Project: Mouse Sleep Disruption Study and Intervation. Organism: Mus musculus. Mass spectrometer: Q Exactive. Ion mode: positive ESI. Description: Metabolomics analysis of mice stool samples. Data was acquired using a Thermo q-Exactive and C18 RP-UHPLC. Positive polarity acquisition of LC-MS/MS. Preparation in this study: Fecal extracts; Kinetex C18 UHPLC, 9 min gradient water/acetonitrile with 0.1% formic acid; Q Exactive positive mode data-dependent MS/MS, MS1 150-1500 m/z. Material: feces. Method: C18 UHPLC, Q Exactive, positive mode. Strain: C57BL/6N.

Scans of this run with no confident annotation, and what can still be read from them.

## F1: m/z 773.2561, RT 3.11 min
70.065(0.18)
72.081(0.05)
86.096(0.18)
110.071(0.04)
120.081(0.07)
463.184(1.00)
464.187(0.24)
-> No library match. No formula scored well. By mass alone: 86.096 C5H12N+, 72.081 C4H10N+, 70.065 C4H8N+. Possible markers: 86.096 (leucine or isoleucine immonium), 70.065 (proline immonium).

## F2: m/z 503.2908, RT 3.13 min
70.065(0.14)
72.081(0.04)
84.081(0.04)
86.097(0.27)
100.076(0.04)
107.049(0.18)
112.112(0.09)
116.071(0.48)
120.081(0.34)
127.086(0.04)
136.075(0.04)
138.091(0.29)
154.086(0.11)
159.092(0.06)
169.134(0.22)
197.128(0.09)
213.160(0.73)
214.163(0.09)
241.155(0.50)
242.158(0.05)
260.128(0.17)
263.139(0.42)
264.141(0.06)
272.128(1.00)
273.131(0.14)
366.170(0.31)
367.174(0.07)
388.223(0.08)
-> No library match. No formula scored well. By mass alone: 159.092 C10H11N2+, 154.086 C8H12NO2+, 116.071 C5H10NO2+, 112.112 C7H14N+, 86.097 C5H12N+, 70.065 C4H8N+. Possible markers: 86.097 (leucine or isoleucine immonium).

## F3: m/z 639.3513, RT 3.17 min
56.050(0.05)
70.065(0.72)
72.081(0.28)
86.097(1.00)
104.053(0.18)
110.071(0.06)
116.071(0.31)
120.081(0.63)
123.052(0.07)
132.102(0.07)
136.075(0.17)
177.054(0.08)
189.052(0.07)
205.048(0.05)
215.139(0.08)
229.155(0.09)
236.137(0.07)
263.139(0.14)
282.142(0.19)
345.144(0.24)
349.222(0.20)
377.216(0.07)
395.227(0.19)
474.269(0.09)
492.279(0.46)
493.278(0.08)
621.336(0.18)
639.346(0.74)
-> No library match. No formula scored well. By mass alone: 132.102 C6H14NO2+, 116.071 C5H10NO2+, 110.071 C5H8N3+, 86.097 C5H12N+, 72.081 C4H10N+, 70.065 C4H8N+, 56.050 C3H6N+. Possible markers: 86.097 (leucine or isoleucine immonium), 70.065 (proline immonium).

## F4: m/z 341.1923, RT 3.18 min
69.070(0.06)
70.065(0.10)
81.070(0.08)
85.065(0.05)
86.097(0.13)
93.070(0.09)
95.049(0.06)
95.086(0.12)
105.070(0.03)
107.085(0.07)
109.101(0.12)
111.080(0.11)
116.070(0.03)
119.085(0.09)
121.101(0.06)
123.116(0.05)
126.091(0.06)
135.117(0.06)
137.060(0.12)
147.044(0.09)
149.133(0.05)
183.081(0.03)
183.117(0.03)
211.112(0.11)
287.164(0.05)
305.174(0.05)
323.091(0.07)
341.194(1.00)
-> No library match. Tentative formulas, best first: C13H29N2O8+, score 0.10. By mass alone: 149.133 C11H17+, 135.117 C10H15+, 123.116 C9H15+, 121.101 C9H13+, 119.085 C9H11+, 116.070 C5H10NO2+, 109.101 C8H13+, 107.085 C8H11+, 105.070 C8H9+, 95.086 C7H11+, 93.070 C7H9+, 86.097 C5H12N+, 85.065 C5H9O+, 81.070 C6H9+, 70.065 C4H8N+, 69.070 C5H9+. Possible markers: 86.097 (leucine or isoleucine immonium), 70.065 (proline immonium).

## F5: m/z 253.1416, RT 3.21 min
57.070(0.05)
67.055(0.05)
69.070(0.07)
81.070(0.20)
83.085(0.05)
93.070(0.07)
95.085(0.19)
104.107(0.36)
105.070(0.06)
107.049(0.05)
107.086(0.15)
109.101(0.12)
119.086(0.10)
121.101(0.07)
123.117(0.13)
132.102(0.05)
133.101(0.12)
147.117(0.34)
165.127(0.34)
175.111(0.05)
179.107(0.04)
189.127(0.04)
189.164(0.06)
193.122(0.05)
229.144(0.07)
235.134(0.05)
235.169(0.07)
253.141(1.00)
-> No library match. No formula scored well. By mass alone: 147.117 C11H15+, 133.101 C10H13+, 132.102 C6H14NO2+, 123.117 C9H15+, 121.101 C9H13+, 109.101 C8H13+, 107.086 C8H11+, 105.070 C8H9+, 104.107 C5H14NO+, 95.085 C7H11+, 93.070 C7H9+, 83.085 C6H11+, 81.070 C6H9+, 69.070 C5H9+, 67.055 C5H7+, 57.070 C4H9+. Possible markers: 104.107 (choline).

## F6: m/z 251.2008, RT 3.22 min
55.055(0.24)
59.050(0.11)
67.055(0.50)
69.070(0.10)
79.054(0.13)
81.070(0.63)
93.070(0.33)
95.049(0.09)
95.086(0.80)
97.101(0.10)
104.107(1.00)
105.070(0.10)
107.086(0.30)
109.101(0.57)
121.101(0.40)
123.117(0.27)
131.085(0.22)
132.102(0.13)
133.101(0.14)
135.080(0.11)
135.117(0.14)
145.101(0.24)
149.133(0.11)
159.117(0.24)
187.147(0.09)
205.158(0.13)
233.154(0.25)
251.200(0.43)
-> Ion formula C16H27O2+; adduct and structure open.
Assigned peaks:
55.055 C4H7+
59.050 C3H7O+
67.055 C5H7+
69.070 C5H9+
79.054 C6H7+
81.070 C6H9+
93.070 C7H9+
95.049 C6H7O+
95.086 C7H11+
97.101 C7H13+
105.070 C8H9+
107.086 C8H11+
109.101 C8H13+
121.101 C9H13+
123.117 C9H15+
131.085 C10H11+
133.101 C10H13+
135.080 C9H11O+
135.117 C10H15+
149.133 C11H17+
187.147 C14H19+ (C2H8O2 lost)
205.158 C14H21O+ (C2H6O lost)
251.200 C16H27O2+ precursor

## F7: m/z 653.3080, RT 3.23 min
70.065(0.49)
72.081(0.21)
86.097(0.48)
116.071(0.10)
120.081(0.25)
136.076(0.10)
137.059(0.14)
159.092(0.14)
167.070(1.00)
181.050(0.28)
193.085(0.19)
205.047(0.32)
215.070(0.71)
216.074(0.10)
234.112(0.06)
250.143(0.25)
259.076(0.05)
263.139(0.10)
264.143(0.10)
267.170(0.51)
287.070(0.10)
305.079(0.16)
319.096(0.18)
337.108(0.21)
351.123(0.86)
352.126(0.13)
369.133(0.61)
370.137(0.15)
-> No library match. No formula scored well. By mass alone: 159.092 C10H11N2+, 136.076 C8H10NO+, 116.071 C5H10NO2+, 86.097 C5H12N+, 72.081 C4H10N+, 70.065 C4H8N+. Possible markers: 86.097 (leucine or isoleucine immonium), 70.065 (proline immonium).

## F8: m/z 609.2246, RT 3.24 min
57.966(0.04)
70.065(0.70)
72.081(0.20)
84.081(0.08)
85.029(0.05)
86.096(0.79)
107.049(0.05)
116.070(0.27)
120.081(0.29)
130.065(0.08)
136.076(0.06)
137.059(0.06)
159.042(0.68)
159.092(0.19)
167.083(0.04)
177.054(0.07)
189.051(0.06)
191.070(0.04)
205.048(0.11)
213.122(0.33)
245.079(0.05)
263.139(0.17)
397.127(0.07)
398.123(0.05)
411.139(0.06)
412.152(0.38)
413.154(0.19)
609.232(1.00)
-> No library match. Tentative formulas, best first: C23H37N4O15+, score 0.22. By mass alone: 159.092 C10H11N2+, 136.076 C8H10NO+, 130.065 C9H8N+, 116.070 C5H10NO2+, 86.096 C5H12N+, 85.029 C4H5O2+, 84.081 C5H10N+, 72.081 C4H10N+, 70.065 C4H8N+. Possible markers: 159.092 (tryptophan immonium), 86.096 (leucine or isoleucine immonium), 70.065 (proline immonium).

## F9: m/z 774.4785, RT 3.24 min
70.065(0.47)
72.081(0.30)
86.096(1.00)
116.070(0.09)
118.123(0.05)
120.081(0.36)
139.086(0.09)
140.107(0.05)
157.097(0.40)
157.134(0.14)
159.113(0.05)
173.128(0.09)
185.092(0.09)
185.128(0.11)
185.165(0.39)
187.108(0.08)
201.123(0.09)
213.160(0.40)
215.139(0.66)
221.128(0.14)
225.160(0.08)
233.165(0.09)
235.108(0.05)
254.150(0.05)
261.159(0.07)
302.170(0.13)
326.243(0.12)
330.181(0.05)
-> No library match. No formula scored well. By mass alone: 157.134 C8H17N2O+, 157.097 C7H13N2O2+, 116.070 C5H10NO2+, 86.096 C5H12N+, 72.081 C4H10N+, 70.065 C4H8N+. Possible markers: 86.096 (leucine or isoleucine immonium), 70.065 (proline immonium).

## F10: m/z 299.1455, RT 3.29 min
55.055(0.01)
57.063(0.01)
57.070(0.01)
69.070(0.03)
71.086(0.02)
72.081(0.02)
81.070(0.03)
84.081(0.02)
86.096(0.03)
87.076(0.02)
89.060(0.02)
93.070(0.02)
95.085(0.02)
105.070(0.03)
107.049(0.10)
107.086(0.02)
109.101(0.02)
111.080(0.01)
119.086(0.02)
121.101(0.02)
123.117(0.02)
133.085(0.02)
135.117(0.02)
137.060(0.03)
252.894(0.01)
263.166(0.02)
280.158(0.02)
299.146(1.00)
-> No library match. No formula scored well. By mass alone: 135.117 C10H15+, 123.117 C9H15+, 121.101 C9H13+, 119.086 C9H11+, 109.101 C8H13+, 107.086 C8H11+, 105.070 C8H9+, 95.085 C7H11+, 93.070 C7H9+, 89.060 C4H9O2+, 86.096 C5H12N+, 84.081 C5H10N+, 81.070 C6H9+, 72.081 C4H10N+, 71.086 C5H11+, 69.070 C5H9+, 57.070 C4H9+, 55.055 C4H7+. Possible markers: 89.060 (polyethylene glycol unit), 86.096 (leucine or isoleucine immonium).

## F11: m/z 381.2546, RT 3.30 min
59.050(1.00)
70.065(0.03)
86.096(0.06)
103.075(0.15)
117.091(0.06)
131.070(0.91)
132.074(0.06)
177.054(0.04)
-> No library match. Tentative formulas, best first: C22H38O3P+, score 0.12. By mass alone: 86.096 C5H12N+, 59.050 C3H7O+.

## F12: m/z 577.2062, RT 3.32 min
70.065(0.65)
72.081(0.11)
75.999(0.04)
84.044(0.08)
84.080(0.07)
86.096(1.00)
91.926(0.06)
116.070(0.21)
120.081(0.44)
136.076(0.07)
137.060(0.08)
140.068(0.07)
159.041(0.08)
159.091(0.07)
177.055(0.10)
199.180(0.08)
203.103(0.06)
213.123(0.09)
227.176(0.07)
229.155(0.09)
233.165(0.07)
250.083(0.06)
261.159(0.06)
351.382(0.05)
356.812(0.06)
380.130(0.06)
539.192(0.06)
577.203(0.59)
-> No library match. No formula scored well. By mass alone: 159.091 C10H11N2+, 137.060 C8H9O2+, 136.076 C8H10NO+, 116.070 C5H10NO2+, 86.096 C5H12N+, 84.080 C5H10N+, 84.044 C4H6NO+, 72.081 C4H10N+, 70.065 C4H8N+. Possible markers: 86.096 (leucine or isoleucine immonium), 70.065 (proline immonium).

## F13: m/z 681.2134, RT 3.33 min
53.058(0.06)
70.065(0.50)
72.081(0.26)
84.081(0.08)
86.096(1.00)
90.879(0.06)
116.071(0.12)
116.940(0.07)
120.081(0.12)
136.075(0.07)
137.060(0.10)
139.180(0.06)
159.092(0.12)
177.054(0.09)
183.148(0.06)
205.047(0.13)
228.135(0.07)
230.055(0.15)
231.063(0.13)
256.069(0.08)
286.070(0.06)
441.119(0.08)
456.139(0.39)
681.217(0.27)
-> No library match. No formula scored well. By mass alone: 159.092 C10H11N2+, 116.071 C5H10NO2+, 86.096 C5H12N+, 84.081 C5H10N+, 72.081 C4H10N+, 70.065 C4H8N+. Possible markers: 86.096 (leucine or isoleucine immonium), 70.065 (proline immonium).

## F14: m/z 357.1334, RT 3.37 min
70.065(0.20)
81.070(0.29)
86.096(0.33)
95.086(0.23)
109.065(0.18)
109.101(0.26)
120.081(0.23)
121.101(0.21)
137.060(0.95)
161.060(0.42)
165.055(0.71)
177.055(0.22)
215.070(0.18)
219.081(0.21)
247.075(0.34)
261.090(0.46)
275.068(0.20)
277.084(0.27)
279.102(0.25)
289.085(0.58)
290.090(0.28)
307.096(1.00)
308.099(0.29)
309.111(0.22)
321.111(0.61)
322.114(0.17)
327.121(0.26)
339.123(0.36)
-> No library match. Tentative formulas, best first: C12H25N2O8S+, score 0.16. Mass differences fit H2O to 339.123, 2 H2O to 321.111. By mass alone: 121.101 C9H13+, 109.101 C8H13+, 95.086 C7H11+, 86.096 C5H12N+, 81.070 C6H9+, 70.065 C4H8N+. Possible markers: 86.096 (leucine or isoleucine immonium), 70.065 (proline immonium).

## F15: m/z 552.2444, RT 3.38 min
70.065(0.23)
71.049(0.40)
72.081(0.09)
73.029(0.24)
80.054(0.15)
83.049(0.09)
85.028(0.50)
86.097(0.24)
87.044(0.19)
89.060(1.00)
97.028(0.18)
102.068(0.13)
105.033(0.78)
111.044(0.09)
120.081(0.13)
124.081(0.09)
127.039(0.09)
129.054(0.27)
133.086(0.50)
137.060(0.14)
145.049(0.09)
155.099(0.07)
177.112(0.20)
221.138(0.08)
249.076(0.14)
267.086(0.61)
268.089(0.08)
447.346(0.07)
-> Tentative composition C27H38NO11+.
Assigned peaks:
70.065 C4H8N+
71.049 C4H7O+
72.081 C4H10N+
73.029 C3H5O2+
83.049 C5H7O+
85.028 C4H5O2+
86.097 C5H12N+
87.044 C4H7O2+
89.060 C4H9O2+
97.028 C5H5O2+
105.033 C7H5O+
111.044 C6H7O2+
127.039 C6H7O3+
129.054 C6H9O3+
133.086 C6H13O3+
137.060 C8H9O2+
145.049 C6H9O4+
177.112 C8H17O4+
221.138 C10H21O5+
249.076 C13H13O5+
267.086 C13H15O6+
